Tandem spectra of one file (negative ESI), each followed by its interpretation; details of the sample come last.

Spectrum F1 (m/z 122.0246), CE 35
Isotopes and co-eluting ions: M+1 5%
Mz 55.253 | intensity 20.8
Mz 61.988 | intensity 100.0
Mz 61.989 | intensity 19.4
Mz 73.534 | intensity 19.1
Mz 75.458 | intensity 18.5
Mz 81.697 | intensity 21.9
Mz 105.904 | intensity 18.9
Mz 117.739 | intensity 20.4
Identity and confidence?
Tentative composition C6H4NO2-. This scan alone may not settle the call. Much of the strong signal is not assigned to this ion. Observed at 6.8 min.

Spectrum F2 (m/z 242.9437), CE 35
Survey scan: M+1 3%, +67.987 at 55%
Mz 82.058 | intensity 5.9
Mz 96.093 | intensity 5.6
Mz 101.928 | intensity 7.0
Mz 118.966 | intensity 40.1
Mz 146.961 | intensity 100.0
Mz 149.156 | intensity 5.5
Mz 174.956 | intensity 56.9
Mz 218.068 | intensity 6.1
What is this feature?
Reads as inorganic or metal-containing ion. This scan alone may not settle the call. (p = 0.78). Observed at 6.9 min.

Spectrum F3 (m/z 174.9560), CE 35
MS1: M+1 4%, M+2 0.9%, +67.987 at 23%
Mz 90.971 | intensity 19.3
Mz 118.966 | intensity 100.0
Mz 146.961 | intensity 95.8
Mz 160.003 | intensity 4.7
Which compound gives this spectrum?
Probably not a sample metabolite as such: calcium adduct ion, CaC3H3O6-. (p = 0.89). Observed at 6.9 min.

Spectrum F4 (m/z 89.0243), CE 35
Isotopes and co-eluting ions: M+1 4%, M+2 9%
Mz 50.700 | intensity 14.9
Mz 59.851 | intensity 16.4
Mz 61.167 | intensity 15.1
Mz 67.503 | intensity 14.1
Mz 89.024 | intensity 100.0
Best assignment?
Composition C3H5O3-; not identified further. This scan alone may not settle the call. Observed at 6.9 min.

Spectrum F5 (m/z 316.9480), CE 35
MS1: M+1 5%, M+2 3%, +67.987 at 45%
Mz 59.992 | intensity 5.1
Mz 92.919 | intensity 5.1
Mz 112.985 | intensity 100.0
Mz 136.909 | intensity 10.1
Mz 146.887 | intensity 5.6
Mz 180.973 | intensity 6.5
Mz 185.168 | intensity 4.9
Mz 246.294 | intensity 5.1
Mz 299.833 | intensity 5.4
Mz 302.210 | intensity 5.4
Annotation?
Reads as inorganic or metal-containing ion. (p = 0.65). Observed at 6.6 min.

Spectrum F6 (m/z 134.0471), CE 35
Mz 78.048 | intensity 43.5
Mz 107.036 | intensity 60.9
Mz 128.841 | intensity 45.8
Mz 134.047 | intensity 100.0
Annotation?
Tentative composition C5H4N5-. Observed at 6.8 min.

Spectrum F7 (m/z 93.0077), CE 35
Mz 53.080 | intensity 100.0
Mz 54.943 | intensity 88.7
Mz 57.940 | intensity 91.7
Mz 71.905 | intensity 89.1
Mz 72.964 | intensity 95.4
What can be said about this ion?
Reads as inorganic or metal-containing ion. (p = 0.65). Observed at 6.8 min.

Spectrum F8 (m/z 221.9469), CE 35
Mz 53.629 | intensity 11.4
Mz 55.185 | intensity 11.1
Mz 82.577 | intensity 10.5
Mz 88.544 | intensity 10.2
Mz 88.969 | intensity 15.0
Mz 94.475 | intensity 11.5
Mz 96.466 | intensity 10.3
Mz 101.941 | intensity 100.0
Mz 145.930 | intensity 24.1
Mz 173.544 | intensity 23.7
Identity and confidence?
Reads as inorganic or metal-containing ion. (p = 0.80). Observed at 7.0 min.

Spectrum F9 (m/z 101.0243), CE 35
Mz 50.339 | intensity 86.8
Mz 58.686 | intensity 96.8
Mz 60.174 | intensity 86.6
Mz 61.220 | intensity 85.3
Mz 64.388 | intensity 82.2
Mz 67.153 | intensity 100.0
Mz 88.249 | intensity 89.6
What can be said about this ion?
Composition C4H5O3-; not identified further. May be an in-source fragment. Much of the strong signal is not assigned to this ion. Observed at 6.7 min.

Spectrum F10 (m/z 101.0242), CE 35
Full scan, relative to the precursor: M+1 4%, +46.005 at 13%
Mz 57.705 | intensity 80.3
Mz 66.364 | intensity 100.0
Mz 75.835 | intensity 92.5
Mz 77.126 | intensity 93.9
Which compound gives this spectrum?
Tentative composition C4H5O3-. May be an in-source fragment. Much of the strong signal is not assigned to this ion. Observed at 6.9 min.

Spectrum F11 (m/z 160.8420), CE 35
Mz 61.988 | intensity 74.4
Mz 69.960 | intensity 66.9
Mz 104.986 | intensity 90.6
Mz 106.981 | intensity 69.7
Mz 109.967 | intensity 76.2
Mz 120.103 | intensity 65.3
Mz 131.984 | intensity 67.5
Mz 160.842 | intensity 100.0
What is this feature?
Reads as inorganic or metal-containing ion. This scan alone may not settle the call. (p = 0.74). Observed at 6.9 min.

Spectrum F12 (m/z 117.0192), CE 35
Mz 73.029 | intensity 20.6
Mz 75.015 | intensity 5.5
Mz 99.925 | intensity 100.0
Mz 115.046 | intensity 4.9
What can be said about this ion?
Tentative composition C4H5O4-. This scan alone may not settle the call. Much of the strong signal is not assigned to this ion. The spectrum may be mixed. Observed at 6.9 min.

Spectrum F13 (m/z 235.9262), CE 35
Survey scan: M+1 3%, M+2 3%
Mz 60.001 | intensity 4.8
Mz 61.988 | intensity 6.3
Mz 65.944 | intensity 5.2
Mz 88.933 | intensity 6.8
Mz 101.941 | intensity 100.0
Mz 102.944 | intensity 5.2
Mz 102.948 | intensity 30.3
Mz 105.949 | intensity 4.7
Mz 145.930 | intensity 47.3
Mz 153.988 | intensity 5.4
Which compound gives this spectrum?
Reads as inorganic or metal-containing ion. (p = 0.80). Observed at 6.8 min.

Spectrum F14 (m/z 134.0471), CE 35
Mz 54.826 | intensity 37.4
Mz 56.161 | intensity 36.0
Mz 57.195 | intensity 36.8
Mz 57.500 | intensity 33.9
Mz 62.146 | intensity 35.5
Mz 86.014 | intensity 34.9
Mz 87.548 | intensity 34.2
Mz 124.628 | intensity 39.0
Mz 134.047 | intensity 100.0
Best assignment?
Composition C5H4N5-; not identified further. This scan alone may not settle the call. Much of the strong signal is not assigned to this ion. Observed at 6.7 min.

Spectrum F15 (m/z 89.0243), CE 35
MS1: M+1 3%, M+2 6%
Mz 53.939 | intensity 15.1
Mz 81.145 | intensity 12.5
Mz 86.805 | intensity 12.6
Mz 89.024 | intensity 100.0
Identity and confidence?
Composition C3H5O3-; not identified further. This scan alone may not settle the call. Observed at 6.6 min.

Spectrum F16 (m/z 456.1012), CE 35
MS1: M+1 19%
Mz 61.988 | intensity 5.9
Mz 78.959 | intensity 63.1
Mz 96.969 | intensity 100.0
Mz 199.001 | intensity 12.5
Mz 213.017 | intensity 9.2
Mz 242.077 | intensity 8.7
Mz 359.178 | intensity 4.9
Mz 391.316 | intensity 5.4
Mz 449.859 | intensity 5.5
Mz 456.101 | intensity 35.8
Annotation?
Tentatively flavin mononucleotide, Cc1cc2nc3c(O)nc(=O)nc-3n(CC(O)C(O)C(O)COP(=O)(O)O)c2cc1C (C17H21N4O9P, [M-H]-). The selected precursor is its M+1 isotope peak. (p = 0.58). Observed at 6.6 min.

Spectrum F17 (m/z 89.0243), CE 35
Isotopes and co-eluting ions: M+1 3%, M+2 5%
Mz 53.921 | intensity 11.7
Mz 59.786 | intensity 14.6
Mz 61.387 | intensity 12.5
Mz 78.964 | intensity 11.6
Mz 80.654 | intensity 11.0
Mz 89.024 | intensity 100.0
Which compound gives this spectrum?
Composition C3H5O3-; not identified further. This scan alone may not settle the call. Observed at 6.8 min.

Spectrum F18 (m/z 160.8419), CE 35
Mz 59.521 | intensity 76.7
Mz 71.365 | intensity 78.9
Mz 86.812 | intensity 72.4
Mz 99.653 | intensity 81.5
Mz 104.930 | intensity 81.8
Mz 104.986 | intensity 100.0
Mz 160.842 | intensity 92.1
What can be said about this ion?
Reads as inorganic or metal-containing ion. This scan alone may not settle the call. (p = 0.78). Observed at 6.7 min.

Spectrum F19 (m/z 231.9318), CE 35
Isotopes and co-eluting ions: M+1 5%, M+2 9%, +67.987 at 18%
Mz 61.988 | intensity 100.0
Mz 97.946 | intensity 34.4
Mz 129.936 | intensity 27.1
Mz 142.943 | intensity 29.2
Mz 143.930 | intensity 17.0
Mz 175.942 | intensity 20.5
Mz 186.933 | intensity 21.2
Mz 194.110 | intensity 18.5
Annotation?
Reads as inorganic or metal-containing ion. (p = 0.80). Observed at 6.9 min.

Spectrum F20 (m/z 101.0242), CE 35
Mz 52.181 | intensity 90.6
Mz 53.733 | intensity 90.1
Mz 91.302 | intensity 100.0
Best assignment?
Tentative composition C4H5O3-. May be an in-source fragment. Much of the strong signal is not assigned to this ion. Observed at 6.8 min.

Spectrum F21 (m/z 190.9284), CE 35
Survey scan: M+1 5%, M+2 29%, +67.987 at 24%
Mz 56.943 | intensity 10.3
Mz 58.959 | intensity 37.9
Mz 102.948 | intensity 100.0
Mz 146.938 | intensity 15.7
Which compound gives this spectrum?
Reads as inorganic or metal-containing ion. (p = 0.80). Observed at 6.9 min.

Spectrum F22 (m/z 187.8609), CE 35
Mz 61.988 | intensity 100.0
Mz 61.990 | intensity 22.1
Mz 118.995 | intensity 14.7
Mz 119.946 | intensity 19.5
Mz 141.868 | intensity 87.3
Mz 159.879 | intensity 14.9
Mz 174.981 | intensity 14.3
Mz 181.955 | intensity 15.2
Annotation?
Reads as inorganic or metal-containing ion. (p = 0.80). Observed at 6.8 min.

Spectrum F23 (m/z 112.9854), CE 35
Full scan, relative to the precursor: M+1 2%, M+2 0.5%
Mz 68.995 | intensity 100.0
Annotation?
[M-H]- of C2HF3O2, probably Trifluoroacetic acid, O=C(O)C(F)(F)F. (p = 0.81). Observed at 6.8 min.
Annotated peaks: 68.995 CF3-
Possible structures for C2HF3O2 [M-H]- (probability): Trifluoroacetic acid, O=C(O)C(F)(F)F 81%; not listed 19%

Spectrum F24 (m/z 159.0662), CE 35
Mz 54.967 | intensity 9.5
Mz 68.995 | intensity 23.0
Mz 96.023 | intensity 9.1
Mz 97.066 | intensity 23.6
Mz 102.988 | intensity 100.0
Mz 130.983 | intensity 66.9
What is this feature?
Tentative composition C7H11O4-. The call may need more than this one scan. Much of the strong signal is not assigned to this ion. The spectrum may be mixed. Observed at 6.8 min.

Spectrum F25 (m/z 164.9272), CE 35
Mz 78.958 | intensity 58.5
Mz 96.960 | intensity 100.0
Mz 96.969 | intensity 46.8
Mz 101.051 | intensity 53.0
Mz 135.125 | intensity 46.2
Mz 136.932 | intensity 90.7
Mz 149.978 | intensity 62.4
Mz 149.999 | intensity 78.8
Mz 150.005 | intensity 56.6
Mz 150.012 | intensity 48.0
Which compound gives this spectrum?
Reads as inorganic or metal-containing ion. (p = 0.80) The spectrum may be mixed. Observed at 6.8 min.

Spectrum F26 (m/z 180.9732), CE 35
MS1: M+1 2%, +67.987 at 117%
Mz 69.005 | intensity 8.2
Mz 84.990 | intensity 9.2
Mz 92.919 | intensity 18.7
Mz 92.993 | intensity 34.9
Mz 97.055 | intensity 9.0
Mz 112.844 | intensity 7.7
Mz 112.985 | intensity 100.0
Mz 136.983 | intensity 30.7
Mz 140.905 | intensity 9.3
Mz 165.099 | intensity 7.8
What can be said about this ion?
Reads as inorganic or metal-containing ion. (p = 0.80). Observed at 6.9 min.

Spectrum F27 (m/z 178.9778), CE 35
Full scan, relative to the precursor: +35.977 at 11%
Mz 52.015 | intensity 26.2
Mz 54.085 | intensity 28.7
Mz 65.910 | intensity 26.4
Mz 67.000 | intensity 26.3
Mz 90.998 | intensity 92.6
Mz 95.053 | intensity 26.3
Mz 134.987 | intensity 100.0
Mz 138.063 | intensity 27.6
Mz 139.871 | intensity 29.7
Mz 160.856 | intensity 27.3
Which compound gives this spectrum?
Reads as inorganic or metal-containing ion. This scan alone may not settle the call. (p = 0.78). Observed at 6.7 min.

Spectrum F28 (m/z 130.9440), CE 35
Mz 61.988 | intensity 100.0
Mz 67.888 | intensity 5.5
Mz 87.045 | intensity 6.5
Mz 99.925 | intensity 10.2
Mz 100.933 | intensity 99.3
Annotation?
Reads as inorganic or metal-containing ion. (p = 0.80) The spectrum may be mixed. Observed at 6.6 min.

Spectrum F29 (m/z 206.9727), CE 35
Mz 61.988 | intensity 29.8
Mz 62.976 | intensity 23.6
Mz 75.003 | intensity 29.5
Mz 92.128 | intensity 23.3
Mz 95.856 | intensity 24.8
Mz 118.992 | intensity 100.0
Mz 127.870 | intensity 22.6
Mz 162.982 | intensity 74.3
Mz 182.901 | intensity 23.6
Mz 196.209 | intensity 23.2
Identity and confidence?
Reads as inorganic or metal-containing ion. This scan alone may not settle the call. (p = 0.78). Observed at 7.0 min.

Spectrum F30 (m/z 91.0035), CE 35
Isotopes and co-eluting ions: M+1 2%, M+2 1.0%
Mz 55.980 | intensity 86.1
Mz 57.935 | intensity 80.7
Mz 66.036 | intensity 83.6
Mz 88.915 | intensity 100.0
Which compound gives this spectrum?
Reads as inorganic or metal-containing ion. (p = 0.65). Observed at 6.7 min.

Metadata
Source: Vibrio cholerae
Instrument: Thermo Fusion Orbitrap
Material: bacterial cells
Strain: N16961 background
Method: rp neg
Sample: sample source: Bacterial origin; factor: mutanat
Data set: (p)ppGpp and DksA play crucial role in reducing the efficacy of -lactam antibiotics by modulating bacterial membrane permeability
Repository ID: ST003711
